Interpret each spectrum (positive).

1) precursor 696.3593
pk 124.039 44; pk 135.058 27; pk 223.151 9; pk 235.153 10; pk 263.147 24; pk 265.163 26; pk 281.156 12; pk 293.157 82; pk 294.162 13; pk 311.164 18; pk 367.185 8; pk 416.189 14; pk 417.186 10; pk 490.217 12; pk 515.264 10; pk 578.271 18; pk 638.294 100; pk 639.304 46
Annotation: Ranked ion formulas (unconfirmed): C35H54NO13+ (94% of fragment height). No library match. Observed at 231 s.

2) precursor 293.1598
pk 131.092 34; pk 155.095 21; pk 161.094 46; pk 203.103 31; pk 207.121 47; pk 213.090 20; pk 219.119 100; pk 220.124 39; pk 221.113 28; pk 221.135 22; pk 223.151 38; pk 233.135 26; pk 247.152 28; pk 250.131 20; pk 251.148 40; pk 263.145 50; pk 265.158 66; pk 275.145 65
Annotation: Mass differences fit C2H2O to 251.148, CH2O2 to 247.152. Formula: undetermined. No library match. Observed at 235 s.

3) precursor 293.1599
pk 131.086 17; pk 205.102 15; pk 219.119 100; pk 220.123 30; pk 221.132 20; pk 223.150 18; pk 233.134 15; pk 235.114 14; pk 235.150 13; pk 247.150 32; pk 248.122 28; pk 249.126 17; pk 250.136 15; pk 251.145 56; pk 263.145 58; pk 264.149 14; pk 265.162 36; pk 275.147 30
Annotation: Mass differences fit H2O to 275.147, CO to 265.162. Ranked ion formulas (unconfirmed): C17H25O2S+ (86% of fragment height). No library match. Observed at 268 s.

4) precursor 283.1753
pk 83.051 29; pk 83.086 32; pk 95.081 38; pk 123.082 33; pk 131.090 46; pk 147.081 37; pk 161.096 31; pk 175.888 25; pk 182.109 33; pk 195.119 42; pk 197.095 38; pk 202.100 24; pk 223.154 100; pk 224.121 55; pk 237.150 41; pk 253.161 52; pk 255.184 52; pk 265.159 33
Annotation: Mass differences fit C2H4O2 to 223.154. By mass alone: 83.086 C6H11+. Formula: undetermined. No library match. Observed at 281 s.

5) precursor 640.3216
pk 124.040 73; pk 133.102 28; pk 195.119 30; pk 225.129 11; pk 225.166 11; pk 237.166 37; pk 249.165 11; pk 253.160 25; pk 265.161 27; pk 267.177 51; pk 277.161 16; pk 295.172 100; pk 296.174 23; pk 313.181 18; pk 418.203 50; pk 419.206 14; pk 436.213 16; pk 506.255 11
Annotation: Ranked ion formulas (unconfirmed): C32H51NO10P+ (100% of fragment height). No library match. Observed at 263 s.

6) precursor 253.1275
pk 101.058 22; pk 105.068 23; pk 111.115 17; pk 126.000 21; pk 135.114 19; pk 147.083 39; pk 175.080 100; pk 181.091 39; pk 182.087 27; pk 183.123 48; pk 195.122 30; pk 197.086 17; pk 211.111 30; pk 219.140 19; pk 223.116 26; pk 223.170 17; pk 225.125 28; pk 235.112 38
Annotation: Mass differences fit CH2O to 223.116, H2S to 219.140, C6H6 to 175.080. By mass alone: 111.115 C8H15+. Formula: undetermined. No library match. Observed at 258 s.

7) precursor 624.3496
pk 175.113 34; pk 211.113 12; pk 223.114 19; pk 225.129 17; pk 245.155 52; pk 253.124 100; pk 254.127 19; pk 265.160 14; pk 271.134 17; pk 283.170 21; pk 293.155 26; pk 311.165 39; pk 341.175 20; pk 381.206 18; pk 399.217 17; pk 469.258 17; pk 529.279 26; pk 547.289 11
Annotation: Ranked ion formulas (unconfirmed): C36H50NO8+ (100% of fragment height). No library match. Observed at 245 s.

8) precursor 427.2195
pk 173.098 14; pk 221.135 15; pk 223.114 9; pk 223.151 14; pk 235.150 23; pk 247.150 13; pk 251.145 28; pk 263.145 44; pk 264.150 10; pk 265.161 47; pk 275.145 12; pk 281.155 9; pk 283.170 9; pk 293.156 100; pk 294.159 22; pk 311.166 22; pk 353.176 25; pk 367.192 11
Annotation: Probably not a sample metabolite as such: calcium adduct ion, CaC17H39O9+. Confidence 0.72. Observed at 284 s.

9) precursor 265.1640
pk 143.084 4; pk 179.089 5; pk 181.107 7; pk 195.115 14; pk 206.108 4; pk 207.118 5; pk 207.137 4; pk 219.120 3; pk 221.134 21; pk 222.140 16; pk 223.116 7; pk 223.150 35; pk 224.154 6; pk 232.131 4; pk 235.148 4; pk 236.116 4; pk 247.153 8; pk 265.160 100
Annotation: Mass differences fit H2O to 247.153, C3H6 to 223.116. Formula: undetermined. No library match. Observed at 272 s.

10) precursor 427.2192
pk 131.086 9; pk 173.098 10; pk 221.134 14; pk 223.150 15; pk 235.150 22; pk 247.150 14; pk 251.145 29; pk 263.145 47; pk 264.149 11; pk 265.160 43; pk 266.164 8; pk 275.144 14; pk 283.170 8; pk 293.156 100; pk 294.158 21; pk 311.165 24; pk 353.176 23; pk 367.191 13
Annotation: Probably not a sample metabolite as such: calcium adduct ion, CaC17H39O9+. Confidence 0.72. Observed at 266 s.

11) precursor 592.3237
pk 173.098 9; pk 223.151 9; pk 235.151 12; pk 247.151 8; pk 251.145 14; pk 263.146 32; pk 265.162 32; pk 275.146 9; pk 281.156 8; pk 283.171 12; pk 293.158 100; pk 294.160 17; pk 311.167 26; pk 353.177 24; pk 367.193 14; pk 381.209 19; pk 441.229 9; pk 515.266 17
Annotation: Ranked ion formulas (unconfirmed): C28H51NO10P+ (100% of fragment height). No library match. Observed at 268 s.

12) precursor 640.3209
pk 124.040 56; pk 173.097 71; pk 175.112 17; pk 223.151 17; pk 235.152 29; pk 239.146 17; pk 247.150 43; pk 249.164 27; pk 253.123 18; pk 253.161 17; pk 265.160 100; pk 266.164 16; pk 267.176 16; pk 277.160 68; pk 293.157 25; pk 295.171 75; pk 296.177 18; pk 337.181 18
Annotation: Ranked ion formulas (unconfirmed): C28H50NO15+ (96% of fragment height). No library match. Observed at 250 s.

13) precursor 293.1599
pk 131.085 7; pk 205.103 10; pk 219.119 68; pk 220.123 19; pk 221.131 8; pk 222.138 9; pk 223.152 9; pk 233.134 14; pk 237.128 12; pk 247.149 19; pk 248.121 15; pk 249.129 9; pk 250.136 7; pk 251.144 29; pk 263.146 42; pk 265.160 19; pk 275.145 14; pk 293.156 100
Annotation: Ranked ion formulas (unconfirmed): C17H25O2S+ (91% of fragment height). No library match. Observed at 270 s.

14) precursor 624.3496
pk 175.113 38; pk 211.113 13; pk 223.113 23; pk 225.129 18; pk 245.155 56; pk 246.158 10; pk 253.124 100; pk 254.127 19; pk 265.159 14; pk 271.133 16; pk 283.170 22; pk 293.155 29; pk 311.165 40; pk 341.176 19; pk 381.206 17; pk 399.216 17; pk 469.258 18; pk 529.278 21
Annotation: Ranked ion formulas (unconfirmed): C36H50NO8+ (97% of fragment height). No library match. Observed at 243 s.

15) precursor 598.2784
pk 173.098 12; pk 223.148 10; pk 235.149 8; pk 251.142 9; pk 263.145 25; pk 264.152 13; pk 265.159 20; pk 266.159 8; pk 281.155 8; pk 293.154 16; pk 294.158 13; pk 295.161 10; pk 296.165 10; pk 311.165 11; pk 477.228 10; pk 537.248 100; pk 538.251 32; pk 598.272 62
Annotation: Ranked ion formulas (unconfirmed): C29H45NO10P+ (97% of fragment height). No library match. Observed at 276 s.

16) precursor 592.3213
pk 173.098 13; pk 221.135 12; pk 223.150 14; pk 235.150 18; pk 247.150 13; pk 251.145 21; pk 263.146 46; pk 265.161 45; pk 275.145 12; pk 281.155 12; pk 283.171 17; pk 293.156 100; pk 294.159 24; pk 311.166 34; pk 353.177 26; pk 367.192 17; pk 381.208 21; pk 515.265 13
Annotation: Ranked ion formulas (unconfirmed): C28H51NO10P+ (100% of fragment height). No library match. Observed at 263 s.

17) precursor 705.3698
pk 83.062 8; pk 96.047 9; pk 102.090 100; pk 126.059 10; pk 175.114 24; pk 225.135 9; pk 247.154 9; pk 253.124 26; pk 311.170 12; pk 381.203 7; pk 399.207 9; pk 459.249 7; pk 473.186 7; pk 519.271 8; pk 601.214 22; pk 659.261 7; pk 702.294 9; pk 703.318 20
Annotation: By mass alone: 83.062 C4H7N2+. Formula: undetermined. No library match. Observed at 249 s.

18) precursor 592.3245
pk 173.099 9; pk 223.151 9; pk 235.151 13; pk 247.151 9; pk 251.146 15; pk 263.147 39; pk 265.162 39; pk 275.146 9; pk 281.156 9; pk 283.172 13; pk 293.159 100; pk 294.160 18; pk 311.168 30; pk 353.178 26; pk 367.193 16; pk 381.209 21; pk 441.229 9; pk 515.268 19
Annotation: Ranked ion formulas (unconfirmed): C28H51NO10P+ (97% of fragment height). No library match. Observed at 283 s.

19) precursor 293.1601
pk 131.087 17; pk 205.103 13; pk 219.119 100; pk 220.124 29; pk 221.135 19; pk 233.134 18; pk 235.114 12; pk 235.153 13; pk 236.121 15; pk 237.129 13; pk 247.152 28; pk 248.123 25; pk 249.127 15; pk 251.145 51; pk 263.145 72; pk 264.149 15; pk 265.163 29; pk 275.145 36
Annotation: Mass differences fit CO to 265.163. Ranked ion formulas (unconfirmed): C17H25O2S+ (91% of fragment height). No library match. Observed at 286 s.

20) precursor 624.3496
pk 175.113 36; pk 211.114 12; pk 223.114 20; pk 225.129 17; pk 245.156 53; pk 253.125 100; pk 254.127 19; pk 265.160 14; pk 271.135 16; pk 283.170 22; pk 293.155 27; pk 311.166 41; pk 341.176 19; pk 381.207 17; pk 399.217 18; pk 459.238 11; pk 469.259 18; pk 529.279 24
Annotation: Ranked ion formulas (unconfirmed): C36H50NO8+ (100% of fragment height). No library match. Observed at 238 s.

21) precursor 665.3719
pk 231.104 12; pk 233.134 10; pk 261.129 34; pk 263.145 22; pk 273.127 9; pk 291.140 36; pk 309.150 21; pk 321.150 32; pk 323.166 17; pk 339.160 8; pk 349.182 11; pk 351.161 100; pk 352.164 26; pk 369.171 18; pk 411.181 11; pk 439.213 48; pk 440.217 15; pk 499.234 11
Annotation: Ranked ion formulas (unconfirmed): C39H53O9+ (96% of fragment height). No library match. Observed at 251 s.

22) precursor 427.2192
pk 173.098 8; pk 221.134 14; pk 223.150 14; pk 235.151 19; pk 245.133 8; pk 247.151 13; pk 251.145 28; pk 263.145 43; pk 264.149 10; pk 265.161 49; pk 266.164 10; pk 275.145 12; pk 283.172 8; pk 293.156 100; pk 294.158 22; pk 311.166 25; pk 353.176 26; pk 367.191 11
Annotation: Probably not a sample metabolite as such: calcium adduct ion, CaC17H39O9+. Confidence 0.72. Observed at 267 s.

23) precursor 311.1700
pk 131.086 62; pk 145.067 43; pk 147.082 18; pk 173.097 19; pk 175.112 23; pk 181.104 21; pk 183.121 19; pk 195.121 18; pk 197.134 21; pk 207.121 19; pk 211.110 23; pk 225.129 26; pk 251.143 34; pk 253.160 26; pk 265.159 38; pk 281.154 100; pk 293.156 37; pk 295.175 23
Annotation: Mass differences fit H2O to 293.156. Ranked ion formulas (unconfirmed): C17H27O3S+ (96% of fragment height). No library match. Observed at 271 s.

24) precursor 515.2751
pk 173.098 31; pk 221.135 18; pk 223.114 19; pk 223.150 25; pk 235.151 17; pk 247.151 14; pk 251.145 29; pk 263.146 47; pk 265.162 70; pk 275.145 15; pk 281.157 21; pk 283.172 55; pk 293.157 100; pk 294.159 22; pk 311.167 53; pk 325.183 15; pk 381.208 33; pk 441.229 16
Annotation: Tentative composition C28H39N2O7+. This ion alone may not settle the call. Confidence 0.56. Observed at 280 s.
Peaks: 441.229: C26H33O6+ (C2H6N2O lost); 325.183: C21H25O3+; 311.167: C20H23O3+; 293.157: C13H25O7+; 281.157: C12H25O7+; 265.162: C12H25O6+; 263.146: C12H23O6+; 247.151: C12H23O5+; 235.151: C11H23O5+

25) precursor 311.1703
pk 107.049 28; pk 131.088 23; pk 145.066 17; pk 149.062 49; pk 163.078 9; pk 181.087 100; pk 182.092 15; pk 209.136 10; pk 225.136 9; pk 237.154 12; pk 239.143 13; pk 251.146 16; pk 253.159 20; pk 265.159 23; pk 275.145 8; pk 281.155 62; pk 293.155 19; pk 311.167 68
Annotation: Mass differences fit C2H4O2 to 251.146. Ranked ion formulas (unconfirmed): C17H27O3S+ (93% of fragment height). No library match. Observed at 287 s.

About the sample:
Organism: Euphorbia myrsinites
Acquired on: Maxis II q-TOF
Preparation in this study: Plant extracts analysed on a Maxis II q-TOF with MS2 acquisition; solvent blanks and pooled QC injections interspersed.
Run details: material: stem
Data set: Various plant parts
Accession: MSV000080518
